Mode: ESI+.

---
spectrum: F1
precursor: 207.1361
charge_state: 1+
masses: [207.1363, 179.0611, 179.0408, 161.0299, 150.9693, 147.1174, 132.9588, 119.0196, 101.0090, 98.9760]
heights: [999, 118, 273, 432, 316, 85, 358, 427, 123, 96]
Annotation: The ion is C11H20NaO2+. Another ion of the same compound would help confirm this. Some main peaks are unassigned, so the spectrum may be mixed. Elutes at 10.7 min.

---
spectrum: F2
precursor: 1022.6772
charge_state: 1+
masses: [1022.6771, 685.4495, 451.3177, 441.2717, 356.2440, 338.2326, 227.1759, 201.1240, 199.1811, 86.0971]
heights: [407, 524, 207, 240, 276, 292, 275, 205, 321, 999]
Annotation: Likely formula C52H91N7O13 ([M+H]+, ion C52H92N7O13+). Class: Peptidomimetics. Elutes at 10.8 min.
Assigned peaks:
- 86.0971 = C5H12N+
- 199.1811 = C11H23N2O+
- 201.1240 = C9H17N2O3+
- 227.1759 = C12H23N2O2+
- 338.2326 = C17H30N4O3+•
- 356.2440 = C19H34NO5+
- 451.3177 = C25H43N2O5+
- 685.4495 = C32H65N2O13+
- 1022.6771 = C52H92N7O13+ precursor
Ranked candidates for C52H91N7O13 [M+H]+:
- Surfactin B, CC(C)CCCCCCCCC1CC(=O)NC(CCC(=O)O)C(=O)NC(CC(C)C)C(=O)NC(CC(C)C)C(=O)NC(C(C)C)C(=O)NC(CC(=O)O)C(=O)NC(CC(C)C)C(=O)NC(CC(C)C)C(=O)O1 0.30
- CCC(C)CCCCCCCC1CC(=O)NC(CCC(=O)O)C(=O)NC(CC(C)C)C(=O)NC(CC(C)C)C(=O)NC(C(C)C)C(=O)NC(CC(=O)O)C(=O)NC(CC(C)C)C(=O)NC(CC(C)C)C(=O)O1 0.17
- CCC(C)C1NC(=O)C(CC(C)C)NC(=O)C(CC(=O)O)NC(=O)C(C(C)C)NC(=O)C(CC(C)C)NC(=O)C(CC(C)C)NC(=O)C(CCC(=O)O)NC(=O)CC(CCCCCCCCC(C)C)OC1=O 0.16
- Surfactin, CCCCCCCCCCCC1CC(=O)NC(CCC(=O)O)C(=O)NC(CC(C)C)C(=O)NC(CC(C)C)C(=O)NC(C(C)C)C(=O)NC(CC(=O)O)C(=O)NC(CC(C)C)C(=O)NC(CC(C)C)C(=O)O1 0.09
- none of these 0.28

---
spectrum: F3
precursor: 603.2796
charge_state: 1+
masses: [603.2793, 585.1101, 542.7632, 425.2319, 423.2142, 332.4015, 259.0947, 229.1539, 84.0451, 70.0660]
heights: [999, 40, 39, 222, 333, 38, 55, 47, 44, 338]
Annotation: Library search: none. No confident formula. By mass alone: 84.0451 C4H6NO+. Elutes at 10.9 min.

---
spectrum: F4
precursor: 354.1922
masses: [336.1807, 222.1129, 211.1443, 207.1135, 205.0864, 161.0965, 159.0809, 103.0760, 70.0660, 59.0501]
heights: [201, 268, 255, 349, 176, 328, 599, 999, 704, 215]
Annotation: Best ion formula, uncertain: C18H28NO6+. Elutes at 10.9 min.
Assigned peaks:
- 59.0501 = C3H7O+
- 70.0660 = C4H8N+
- 103.0760 = C5H11O2+
- 159.0809 = C11H11O+
- 161.0965 = C11H13O+
- 205.0864 = C12H13O3+
- 222.1129 = C12H16NO3+
- 336.1807 = C18H26NO5+
Ranked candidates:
- COC1COC(=O)C2CCCN2C(=O)C(C)COC(=O)CC=CC1C as [M+H]+ 0.19
- CC1(C)OCC(COC(=O)CCc2ccc(OCC3CO3)cc2)O1 as [M+NH4]+ 0.11
- COC1C=CCC(=O)N2CCCC2C(=O)OCC(C)C(=O)OCC1C as [M+H]+ 0.07
- COC1COC(=O)C(C)COC(=O)C2CCCN2C(=O)CC=CC1C as [M+H]+ 0.04
- none of these 0.59

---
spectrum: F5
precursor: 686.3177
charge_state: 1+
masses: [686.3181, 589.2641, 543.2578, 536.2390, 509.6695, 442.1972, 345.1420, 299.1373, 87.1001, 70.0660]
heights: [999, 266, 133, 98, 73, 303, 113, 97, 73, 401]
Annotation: Likely formula C35H45N5O8 ([M+Na]+, ion C35H45N5NaO8+). Class: Carboxylic acids and derivatives. Another ion of the same compound would help confirm this. Elutes at 11.1 min.
Assigned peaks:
- 70.0660 = C4H8N+
- 299.1373 = C15H20N2NaO3+
- 345.1420 = C13H21N4O7+
- 442.1972 = C21H29N3NaO6+
- 536.2390 = C27H35N3NaO7+
- 543.2578 = C26H38N3NaO8+•
- 589.2641 = C30H38N4NaO7+
- 686.3181 = C35H45N5NaO8+ precursor

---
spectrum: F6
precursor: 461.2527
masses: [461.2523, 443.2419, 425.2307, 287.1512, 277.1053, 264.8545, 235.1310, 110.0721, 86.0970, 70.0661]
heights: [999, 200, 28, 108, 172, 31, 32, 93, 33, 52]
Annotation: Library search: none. Ranked ion formulas (unconfirmed): C22H33N6O5+ 0.11. Precursor loses H2O to 443.2419. By mass alone: 110.0721 C5H8N3+, 86.0970 C5H12N+. Often a marker: 110.0721 (histidine immonium), 86.0970 (leucine or isoleucine immonium); isomers are possible. Elutes at 11.1 min.

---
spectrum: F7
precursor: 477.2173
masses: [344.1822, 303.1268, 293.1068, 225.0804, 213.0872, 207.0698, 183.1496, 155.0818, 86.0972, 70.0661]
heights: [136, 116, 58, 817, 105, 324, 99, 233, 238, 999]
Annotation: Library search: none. No confident formula. By mass alone: 155.0818 C7H11N2O2+, 86.0972 C5H12N+. Often a marker: 86.0972 (leucine or isoleucine immonium); isomers are possible. Elutes at 11.2 min.

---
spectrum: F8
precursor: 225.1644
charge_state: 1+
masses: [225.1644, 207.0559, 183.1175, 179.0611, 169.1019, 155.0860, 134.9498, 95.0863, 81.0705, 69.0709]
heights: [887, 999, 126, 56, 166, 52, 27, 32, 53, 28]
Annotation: The ion is C17H21+. Another ion of the same compound would help confirm this. Elutes at 11.2 min.

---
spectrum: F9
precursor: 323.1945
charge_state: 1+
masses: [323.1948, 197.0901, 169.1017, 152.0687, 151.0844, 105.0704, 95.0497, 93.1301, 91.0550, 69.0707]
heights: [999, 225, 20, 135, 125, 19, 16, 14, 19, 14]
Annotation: Best ion formula, uncertain: C15H28N2NaO4+. Class: Carboxylic acids and derivatives. Elutes at 11.4 min.
Assigned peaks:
- 69.0707 = C5H9+
- 91.0550 = C7H7+
- 95.0497 = C6H7O+
- 105.0704 = C8H9+
- 151.0844 = C6H12N2NaO+
- 152.0687 = C6H11NNaO2+
- 169.1017 = C13H13+
- 197.0901 = C7H14N2NaO3+
- 323.1948 = C15H28N2NaO4+ precursor

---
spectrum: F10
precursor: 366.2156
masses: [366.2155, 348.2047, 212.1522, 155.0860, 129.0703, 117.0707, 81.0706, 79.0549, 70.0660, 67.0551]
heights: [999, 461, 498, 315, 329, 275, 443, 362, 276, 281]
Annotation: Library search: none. No confident formula. Precursor loses H2O to 348.2047. By mass alone: 155.0860 C12H11+, 129.0703 C10H9+, 117.0707 C9H9+, 81.0706 C6H9+, 79.0549 C6H7+. Elutes at 11.4 min.

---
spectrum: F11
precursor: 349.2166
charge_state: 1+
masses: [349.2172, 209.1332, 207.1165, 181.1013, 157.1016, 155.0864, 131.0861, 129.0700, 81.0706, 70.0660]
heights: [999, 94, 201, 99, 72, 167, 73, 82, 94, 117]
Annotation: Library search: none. No confident formula. By mass alone: 157.1016 C12H13+, 155.0864 C12H11+, 131.0861 C10H11+, 129.0700 C10H9+, 81.0706 C6H9+. Elutes at 11.6 min.

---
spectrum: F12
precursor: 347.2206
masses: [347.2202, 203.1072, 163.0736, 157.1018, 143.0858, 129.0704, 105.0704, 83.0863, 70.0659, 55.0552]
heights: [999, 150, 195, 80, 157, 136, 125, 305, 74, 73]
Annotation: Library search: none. No confident formula. By mass alone: 157.1018 C12H13+, 143.0858 C11H11+, 129.0704 C10H9+, 105.0704 C8H9+, 83.0863 C6H11+. Elutes at 11.6 min.

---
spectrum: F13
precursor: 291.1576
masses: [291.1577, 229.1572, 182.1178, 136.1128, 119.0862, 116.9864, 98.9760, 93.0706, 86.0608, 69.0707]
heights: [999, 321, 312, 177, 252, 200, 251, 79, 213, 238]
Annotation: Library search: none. No confident formula. By mass alone: 136.1128 C9H14N+, 119.0862 C9H11+, 93.0706 C7H9+, 86.0608 C4H8NO+. Elutes at 11.9 min.

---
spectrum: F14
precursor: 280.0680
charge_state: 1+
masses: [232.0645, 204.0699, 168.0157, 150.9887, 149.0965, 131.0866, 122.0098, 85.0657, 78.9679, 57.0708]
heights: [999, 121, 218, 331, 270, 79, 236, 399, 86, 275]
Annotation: Best ion formula, uncertain: C10H18NO4S2+. Elutes at 12.0 min.
Assigned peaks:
- 57.0708 = C4H9+
- 78.9679 = CH3S2+
- 85.0657 = C5H9O+
- 122.0098 = C3H8NS2+
- 131.0866 = C10H11+
- 149.0965 = C10H13O+
- 150.9887 = C4H7O2S2+
- 168.0157 = C4H10NO2S2+
- 204.0699 = C8H14NO3S+
- 232.0645 = C9H14NO4S+

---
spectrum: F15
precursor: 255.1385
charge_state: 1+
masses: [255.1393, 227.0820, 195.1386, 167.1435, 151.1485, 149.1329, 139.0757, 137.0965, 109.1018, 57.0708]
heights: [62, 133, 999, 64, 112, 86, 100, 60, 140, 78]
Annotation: The ion is C17H19O2+. Elutes at 12.1 min.

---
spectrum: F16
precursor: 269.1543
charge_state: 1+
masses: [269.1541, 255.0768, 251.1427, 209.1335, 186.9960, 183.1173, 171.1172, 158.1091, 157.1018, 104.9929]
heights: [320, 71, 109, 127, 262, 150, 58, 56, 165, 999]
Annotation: Best ion formula, uncertain: C18H21O2+. Some main peaks are unassigned, so the spectrum may be mixed. Elutes at 12.1 min.

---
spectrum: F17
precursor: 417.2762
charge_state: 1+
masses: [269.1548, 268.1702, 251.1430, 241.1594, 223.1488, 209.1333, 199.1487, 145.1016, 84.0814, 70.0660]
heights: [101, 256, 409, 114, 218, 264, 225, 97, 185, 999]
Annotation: Best ion formula, uncertain: C24H37N2O4+. Another ion of the same compound would help confirm this. Elutes at 12.1 min.
Assigned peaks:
- 70.0660 = C4H8N+
- 84.0814 = C5H10N+
- 145.1016 = C11H13+
- 199.1487 = C15H19+
- 209.1333 = C16H17+
- 223.1488 = C17H19+
- 241.1594 = C17H21O+
- 268.1702 = C18H22NO+
- 269.1548 = C18H21O2+

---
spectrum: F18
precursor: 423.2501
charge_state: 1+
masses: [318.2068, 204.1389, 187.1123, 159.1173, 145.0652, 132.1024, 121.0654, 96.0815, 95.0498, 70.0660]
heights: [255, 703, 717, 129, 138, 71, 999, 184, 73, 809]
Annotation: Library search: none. No confident formula. By mass alone: 159.1173 C12H15+, 132.1024 C6H14NO2+, 121.0654 C8H9O+, 96.0815 C6H10N+, 95.0498 C6H7O+. Elutes at 12.3 min.

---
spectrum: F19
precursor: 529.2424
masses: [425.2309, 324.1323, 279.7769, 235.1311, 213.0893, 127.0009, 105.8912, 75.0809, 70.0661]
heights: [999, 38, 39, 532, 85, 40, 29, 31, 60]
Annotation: Best ion formula, uncertain: C27H38NaO9+. Elutes at 12.4 min.
Assigned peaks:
- 213.0893 = C12H14NaO2+
- 235.1311 = C12H20NaO3+
- 425.2309 = C24H34NaO5+

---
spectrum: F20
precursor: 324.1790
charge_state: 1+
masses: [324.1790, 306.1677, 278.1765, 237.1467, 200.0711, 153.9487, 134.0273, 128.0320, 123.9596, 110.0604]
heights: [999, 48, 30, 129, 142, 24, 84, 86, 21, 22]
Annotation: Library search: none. No confident formula. Precursor loses H2O to 306.1677. By mass alone: 110.0604 C6H8NO+. Elutes at 12.4 min.

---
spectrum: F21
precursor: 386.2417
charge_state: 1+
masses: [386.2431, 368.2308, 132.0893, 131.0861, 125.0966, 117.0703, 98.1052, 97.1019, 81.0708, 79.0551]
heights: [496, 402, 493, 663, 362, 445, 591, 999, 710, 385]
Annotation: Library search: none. No confident formula. Precursor loses H2O to 368.2308. By mass alone: 131.0861 C10H11+, 125.0966 C8H13O+, 117.0703 C9H9+, 97.1019 C7H13+. Elutes at 12.5 min.

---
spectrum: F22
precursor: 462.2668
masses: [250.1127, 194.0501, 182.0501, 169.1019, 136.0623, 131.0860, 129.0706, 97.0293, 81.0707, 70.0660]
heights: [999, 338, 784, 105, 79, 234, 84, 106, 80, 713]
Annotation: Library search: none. No confident formula. By mass alone: 169.1019 C13H13+, 136.0623 C5H6N5+, 131.0860 C10H11+, 129.0706 C10H9+, 97.0293 C5H5O2+, 81.0707 C6H9+. Elutes at 12.5 min.

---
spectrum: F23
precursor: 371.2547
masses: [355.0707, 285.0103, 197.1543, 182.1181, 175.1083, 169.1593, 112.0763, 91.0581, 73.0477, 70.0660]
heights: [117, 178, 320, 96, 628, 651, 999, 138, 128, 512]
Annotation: Best ion formula, uncertain: C19H35N2O5+. Elutes at 12.5 min.
Assigned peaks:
- 70.0660 = C4H8N+
- 112.0763 = C6H10NO+
- 169.1593 = C11H21O+
- 175.1083 = C7H15N2O3+
- 182.1181 = C10H16NO2+
- 197.1543 = C12H21O2+

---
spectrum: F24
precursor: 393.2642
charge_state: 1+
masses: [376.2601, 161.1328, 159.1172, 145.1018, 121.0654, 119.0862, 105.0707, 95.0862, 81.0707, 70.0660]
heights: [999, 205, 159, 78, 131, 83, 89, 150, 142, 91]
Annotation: Best ion formula, uncertain: C23H37O5+. Elutes at 12.6 min.

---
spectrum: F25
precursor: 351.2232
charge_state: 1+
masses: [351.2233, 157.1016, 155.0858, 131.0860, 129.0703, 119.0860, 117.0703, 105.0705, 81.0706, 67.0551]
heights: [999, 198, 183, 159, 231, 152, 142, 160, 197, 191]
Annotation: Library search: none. No confident formula. By mass alone: 131.0860 C10H11+, 129.0703 C10H9+, 119.0860 C9H11+, 117.0703 C9H9+, 105.0705 C8H9+, 81.0706 C6H9+. Elutes at 12.6 min.

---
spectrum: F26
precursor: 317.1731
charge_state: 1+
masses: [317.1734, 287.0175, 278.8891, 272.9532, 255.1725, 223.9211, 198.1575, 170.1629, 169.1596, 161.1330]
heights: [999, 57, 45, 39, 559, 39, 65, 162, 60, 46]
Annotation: Best ion formula, uncertain: C17H26NaO4+. Elutes at 12.6 min.
Assigned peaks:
- 161.1330 = C12H17+
- 169.1596 = C11H21O+
- 255.1725 = C16H24NaO+
- 317.1734 = C17H26NaO4+ precursor

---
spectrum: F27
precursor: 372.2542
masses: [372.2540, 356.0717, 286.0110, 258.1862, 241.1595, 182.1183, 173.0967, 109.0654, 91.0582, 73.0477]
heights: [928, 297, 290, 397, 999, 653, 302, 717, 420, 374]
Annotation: Best ion formula, uncertain: C23H34NO3+. Elutes at 12.8 min.
Assigned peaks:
- 109.0654 = C7H9O+
- 173.0967 = C12H13O+
- 182.1183 = C10H16NO2+
- 241.1595 = C17H21O+
- 258.1862 = C17H24NO+
- 372.2540 = C23H34NO3+ precursor

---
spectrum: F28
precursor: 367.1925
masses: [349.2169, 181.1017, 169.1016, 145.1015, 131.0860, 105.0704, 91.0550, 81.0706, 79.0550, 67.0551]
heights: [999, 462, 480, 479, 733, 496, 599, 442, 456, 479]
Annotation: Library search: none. No confident formula. By mass alone: 169.1016 C13H13+, 145.1015 C11H13+, 131.0860 C10H11+, 105.0704 C8H9+, 91.0550 C7H7+, 81.0706 C6H9+, 79.0550 C6H7+. Often a marker: 91.0550 (benzyl or tropylium); isomers are possible. Elutes at 13.1 min.

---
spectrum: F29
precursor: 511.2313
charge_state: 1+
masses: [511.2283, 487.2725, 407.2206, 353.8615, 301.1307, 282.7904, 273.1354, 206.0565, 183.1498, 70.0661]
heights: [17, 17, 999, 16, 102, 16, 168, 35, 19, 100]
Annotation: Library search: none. No confident formula. Elutes at 13.1 min.

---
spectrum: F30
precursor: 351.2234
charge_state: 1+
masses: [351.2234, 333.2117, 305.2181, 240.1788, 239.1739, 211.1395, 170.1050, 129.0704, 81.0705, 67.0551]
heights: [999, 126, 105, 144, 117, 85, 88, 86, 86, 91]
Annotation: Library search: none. No confident formula. Precursor loses CH2O2 to 305.2181. By mass alone: 129.0704 C10H9+, 81.0705 C6H9+. Elutes at 13.1 min.

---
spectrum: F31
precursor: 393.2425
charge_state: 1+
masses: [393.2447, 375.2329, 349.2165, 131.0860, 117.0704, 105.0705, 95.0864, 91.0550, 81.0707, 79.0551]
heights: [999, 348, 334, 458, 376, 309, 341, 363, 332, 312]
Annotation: Best ion formula, uncertain: C26H33O3+. Elutes at 13.2 min.
Assigned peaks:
- 79.0551 = C6H7+
- 81.0707 = C6H9+
- 91.0550 = C7H7+
- 95.0864 = C7H11+
- 105.0705 = C8H9+
- 117.0704 = C9H9+
- 131.0860 = C10H11+
- 349.2165 = C24H29O2+
- 375.2329 = C26H31O2+
- 393.2447 = C26H33O3+ precursor

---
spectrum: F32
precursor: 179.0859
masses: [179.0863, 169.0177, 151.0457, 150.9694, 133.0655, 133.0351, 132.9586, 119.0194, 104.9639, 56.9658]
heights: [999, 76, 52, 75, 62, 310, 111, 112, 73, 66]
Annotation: Best ion formula, uncertain: C14H11+. May be an in-source fragment. Elutes at 13.2 min.

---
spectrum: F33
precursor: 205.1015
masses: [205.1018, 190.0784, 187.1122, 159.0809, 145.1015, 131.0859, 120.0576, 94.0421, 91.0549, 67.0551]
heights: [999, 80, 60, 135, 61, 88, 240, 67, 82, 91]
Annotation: Best ion formula, uncertain: C16H13+. Another ion of the same compound would help confirm this. Elutes at 13.3 min.

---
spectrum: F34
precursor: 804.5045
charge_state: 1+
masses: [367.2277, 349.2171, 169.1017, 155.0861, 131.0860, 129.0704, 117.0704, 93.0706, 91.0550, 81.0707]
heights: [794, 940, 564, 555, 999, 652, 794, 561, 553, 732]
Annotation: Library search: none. No confident formula. By mass alone: 169.1017 C13H13+, 155.0861 C12H11+, 131.0860 C10H11+, 129.0704 C10H9+, 117.0704 C9H9+, 93.0706 C7H9+, 91.0550 C7H7+. Often a marker: 91.0550 (benzyl or tropylium); isomers are possible. Elutes at 13.3 min.

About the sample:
Sample origin: Bacillus amyloliquefaciens
MS platform: Q Exactive
Preparation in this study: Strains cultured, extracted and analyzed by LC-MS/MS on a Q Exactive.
Strain: GZYCT-4
Dataset: Tiny Earth JGI strains Batch 1
